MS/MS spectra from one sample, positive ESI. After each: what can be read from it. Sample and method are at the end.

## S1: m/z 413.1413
413.1410:100[C15H21N6O8+ precursor] 329.1494:11 234.1122:5 229.1674:3 198.9306:2 167.1177:3[C9H15N2O+] 163.0387:45[C9H7O3+] 150.0911:3[C9H12NO+] 113.0735:3 72.0814:7[C4H10N+] 70.0657:10[C4H8N+]
Assignment: Tentatively N6-Threonylcarbamoyladenosine, CC(O)C(NC(=O)Nc1ncnc2c1ncn2C1OC(CO)C(O)C1O)C(=O)O (C15H20N6O8, [M+H]+). A better scan would help confirm this. Confidence 0.59. RT 0.6 min.
Ranked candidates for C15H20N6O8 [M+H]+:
  0.59 N6-Threonylcarbamoyladenosine, CC(O)C(NC(=O)Nc1ncnc2c1ncn2C1OC(CO)C(O)C1O)C(=O)O
  0.41 something else

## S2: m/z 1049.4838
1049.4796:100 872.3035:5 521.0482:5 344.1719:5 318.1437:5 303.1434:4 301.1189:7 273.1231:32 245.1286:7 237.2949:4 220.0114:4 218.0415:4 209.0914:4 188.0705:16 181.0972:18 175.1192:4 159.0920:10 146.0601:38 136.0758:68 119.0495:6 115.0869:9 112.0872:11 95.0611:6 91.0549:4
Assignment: Fragments with one fitting formula: 159.0920 C10H11N2+, 115.0869 C5H11N2O+, 95.0611 C5H7N2+, 91.0549 C7H7+. RT 1.8 min.

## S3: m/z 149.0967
149.0965:100[C10H13O+ precursor] 131.0861:20[C10H11+ (H2O lost)] 130.9670:7 125.9615:36 123.0808:5[C8H11O+ (C2H2 lost)] 121.9669:11 121.1019:19[C9H13+ (CO lost)] 121.0652:7[C8H9O+ (C2H4 lost)] 107.9512:14 105.0705:13[C8H9+ (C2H4O lost)] 93.0706:10[C7H9+ (C3H4O lost)] 91.0552:12[C7H7+ (C3H6O lost)] 89.9408:7 79.0552:8[C6H7+ (C4H6O lost)] 72.9382:5 71.9303:8 55.9024:4
Assignment: Composition C10H13O+; not identified further. Confidence 1.00. RT 1.1 min.

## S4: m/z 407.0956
407.0955:100[C17H20NaO10+ precursor] 401.9494:4 360.9986:6 339.3133:4 245.0426:61[C11H10NaO5+] 228.0956:18 227.0924:11[C11H15O5+] 210.0828:6 185.0437:4[C6H10NaO5+] 168.0739:32 167.0708:21[C9H11O3+] 163.0394:6[C9H7O3+]
Assignment: C17H20NaO10+; most likely C17H20O10 as [M+Na]+. No structure assigned. Confidence 0.74. RT 1.0 min.

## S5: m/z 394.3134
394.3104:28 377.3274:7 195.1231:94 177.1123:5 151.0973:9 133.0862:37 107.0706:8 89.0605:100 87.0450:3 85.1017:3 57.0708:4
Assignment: Fragments with one fitting formula: 107.0706 C4H11O3+, 89.0605 C4H9O2+. Possible markers: 89.0605 (polyethylene glycol unit). RT 6.6 min.

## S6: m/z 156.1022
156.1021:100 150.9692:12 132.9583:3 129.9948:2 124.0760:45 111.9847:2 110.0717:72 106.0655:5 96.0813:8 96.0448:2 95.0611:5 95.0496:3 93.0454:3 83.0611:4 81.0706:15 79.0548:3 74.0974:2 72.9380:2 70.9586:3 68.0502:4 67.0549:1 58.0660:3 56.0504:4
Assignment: Composition C8H14NO2+; not identified further. A better scan would help confirm this. RT 0.4 min.

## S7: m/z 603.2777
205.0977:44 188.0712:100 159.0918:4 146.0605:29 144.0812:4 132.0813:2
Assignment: Candidate ion formulas, none certain: C27H43N2O13+ (score 0.13, explains 96%). RT 0.8 min.

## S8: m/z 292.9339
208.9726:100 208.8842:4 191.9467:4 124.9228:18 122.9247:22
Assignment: Reads as inorganic or metal-containing ion. Confidence 0.80. RT 0.2 min.

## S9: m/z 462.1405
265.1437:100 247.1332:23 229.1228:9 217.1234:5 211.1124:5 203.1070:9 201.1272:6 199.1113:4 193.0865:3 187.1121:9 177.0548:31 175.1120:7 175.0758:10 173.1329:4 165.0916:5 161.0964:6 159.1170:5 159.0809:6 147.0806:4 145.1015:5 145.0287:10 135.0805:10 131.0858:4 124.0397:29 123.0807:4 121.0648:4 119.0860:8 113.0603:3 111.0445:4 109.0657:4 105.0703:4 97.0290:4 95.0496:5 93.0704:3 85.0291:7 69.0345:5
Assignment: Ion formula probably C22H24NO10+. A better scan would help confirm this. RT 0.8 min.

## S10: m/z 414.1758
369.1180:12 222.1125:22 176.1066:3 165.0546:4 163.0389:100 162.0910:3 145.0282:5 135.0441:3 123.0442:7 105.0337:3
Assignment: Neutral losses: C2H7N to 369.1180. Candidate ion formulas, none certain: C19H28NO9+ (score 0.80, explains 100%). If C19H28NO9+: fragments: 369.1180 C17H21O9+, 222.1125 C12H16NO3+, 165.0546 C9H9O3+, 163.0389 C9H7O3+, 145.0282 C9H5O2+, 123.0442 C7H7O2+. RT 1.3 min.

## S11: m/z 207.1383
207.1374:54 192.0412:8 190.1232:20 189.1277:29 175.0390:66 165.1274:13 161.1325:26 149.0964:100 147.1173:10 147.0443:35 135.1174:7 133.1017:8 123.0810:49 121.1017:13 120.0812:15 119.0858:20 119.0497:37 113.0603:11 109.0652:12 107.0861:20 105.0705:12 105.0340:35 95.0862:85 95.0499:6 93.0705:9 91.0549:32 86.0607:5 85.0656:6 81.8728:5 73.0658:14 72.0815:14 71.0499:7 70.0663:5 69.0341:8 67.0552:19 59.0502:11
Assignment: Neutral losses: H2O to 189.1277, C2H2O to 165.1274, CH2O2 to 161.1325. Fragments with one fitting formula: 161.1325 C12H17+, 147.1173 C11H15+, 135.1174 C10H15+, 133.1017 C10H13+, 123.0810 C8H11O+, 121.1017 C9H13+, 119.0858 C9H11+, 113.0603 C6H9O2+, 109.0652 C7H9O+, 107.0861 C8H11+, 105.0705 C8H9+, 95.0862 C7H11+, 95.0499 C6H7O+, 93.0705 C7H9+, 91.0549 C7H7+, 85.0656 C5H9O+, 73.0658 C4H9O+, 72.0815 C4H10N+, 71.0499 C4H7O+, 69.0341 C4H5O+, 67.0552 C5H7+, 59.0502 C3H7O+. Possible markers: 91.0549 (benzyl or tropylium). RT 1.0 min.

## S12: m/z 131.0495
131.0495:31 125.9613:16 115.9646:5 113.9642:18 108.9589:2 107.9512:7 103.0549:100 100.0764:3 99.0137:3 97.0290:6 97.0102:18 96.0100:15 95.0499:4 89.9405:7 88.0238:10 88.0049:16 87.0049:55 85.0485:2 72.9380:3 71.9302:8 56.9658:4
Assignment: Composition C9H7O+; not identified further. May be an in-source fragment. RT 1.5 min.

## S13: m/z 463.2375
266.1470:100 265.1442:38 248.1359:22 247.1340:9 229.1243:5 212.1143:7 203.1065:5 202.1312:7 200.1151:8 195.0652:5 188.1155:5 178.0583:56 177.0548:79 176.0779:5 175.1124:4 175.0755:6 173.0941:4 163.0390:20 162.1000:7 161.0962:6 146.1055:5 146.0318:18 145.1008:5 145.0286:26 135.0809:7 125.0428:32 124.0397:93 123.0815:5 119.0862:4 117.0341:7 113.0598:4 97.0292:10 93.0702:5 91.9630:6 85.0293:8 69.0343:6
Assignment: Composition C21H36NO10+; not identified further. The selected precursor is its M+1 isotope peak. Confidence 0.97. RT 0.8 min.

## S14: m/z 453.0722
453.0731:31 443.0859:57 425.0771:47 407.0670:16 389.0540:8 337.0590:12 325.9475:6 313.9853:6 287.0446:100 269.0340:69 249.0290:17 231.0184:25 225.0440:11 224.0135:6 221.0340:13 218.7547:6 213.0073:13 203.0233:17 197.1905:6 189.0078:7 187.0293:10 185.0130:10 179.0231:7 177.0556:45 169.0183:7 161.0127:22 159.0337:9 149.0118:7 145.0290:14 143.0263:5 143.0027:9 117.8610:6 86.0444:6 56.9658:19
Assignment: Probably not a sample metabolite as such: calcium adduct ion, CaC18H21O11+. Confidence 0.82. RT 1.2 min.

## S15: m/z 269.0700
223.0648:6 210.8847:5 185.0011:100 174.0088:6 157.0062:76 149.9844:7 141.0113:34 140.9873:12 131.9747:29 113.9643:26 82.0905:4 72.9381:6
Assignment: Probably not a sample metabolite as such: iron adduct ion, FeC9H17N4O2+. Confidence 0.64. RT 8.3 min.

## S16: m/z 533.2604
223.1151:7 209.1531:49[C13H21O2+] 191.1425:46[C13H19O+] 177.0541:9 173.1322:8[C13H17+] 163.1487:5[C12H19+] 149.1323:11[C11H17+] 142.1863:4 137.0961:55[C9H13O+] 137.0600:6[C8H9O2+] 135.0803:11[C9H11O+] 133.1011:100[C10H13+] 121.1015:7[C9H13+] 109.0651:5[C7H9O+] 107.0859:6[C8H11+] 92.9633:3 85.0291:6[C4H5O2+] 69.0343:4
Assignment: [M+H]+ of C25H40O12; a weak lead is CC1=CC(=O)CC(C)(C)C1C=CC(C)OC1OC(CO)C(O)C(O)C1OC1OC(CO)C(O)C(O)C1O or something close to it. Class: Fatty Acyls. Confidence 0.51. RT 1.4 min.
Ranked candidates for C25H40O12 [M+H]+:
  0.12 CC1=CC(=O)CC(C)(C)C1C=CC(C)OC1OC(CO)C(O)C(O)C1OC1OC(CO)C(O)C(O)C1O
  0.11 CC1=CC(=O)CC(C)(C)C1C=CC(C)OC1OC(COC2OC(CO)C(O)C(O)C2O)C(O)C(O)C1O
  0.77 something else

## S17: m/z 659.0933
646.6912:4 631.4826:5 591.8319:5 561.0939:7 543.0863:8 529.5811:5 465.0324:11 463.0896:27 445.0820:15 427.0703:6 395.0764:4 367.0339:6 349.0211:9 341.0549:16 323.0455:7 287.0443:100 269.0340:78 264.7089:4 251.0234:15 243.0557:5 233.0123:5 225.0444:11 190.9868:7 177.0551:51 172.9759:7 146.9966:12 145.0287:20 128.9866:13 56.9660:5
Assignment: Candidate ion formulas, none certain: C26H29O16P2+ (score 0.15, explains 100%). RT 1.5 min.

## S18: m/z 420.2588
295.2281:21[C18H31O3+] 277.2162:20[C18H29O2+] 212.0630:5 190.1437:18[C9H20NO3+] 189.1108:5 173.1170:100[C9H17O3+] 165.9109:5 155.1069:12[C9H15O2+] 137.0961:6[C9H13O+] 125.0961:8[C8H13O+] 120.0372:4 109.1015:54[C8H13+] 105.9827:5 96.9042:5 95.0858:9[C7H11+] 93.0702:10[C7H9+] 91.0546:7[C7H7+] 84.0453:4 83.9642:4 81.0704:9[C6H9+] 79.0547:5[C6H7+] 77.1102:4 69.0704:9[C5H9+] 67.0550:36[C5H7+]
Assignment: Ion formula probably C20H38NO8+. Confidence 0.54. RT 2.5 min.

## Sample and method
Source: Solanum tuberosum
MS platform: Orbitrap
Sample: extract: methanol with 1% acetic acid; material: tuber skin (periderm)
Keywords: Solanum tuberosum, Colletotrichum coccodes, plant-pathogen interaction
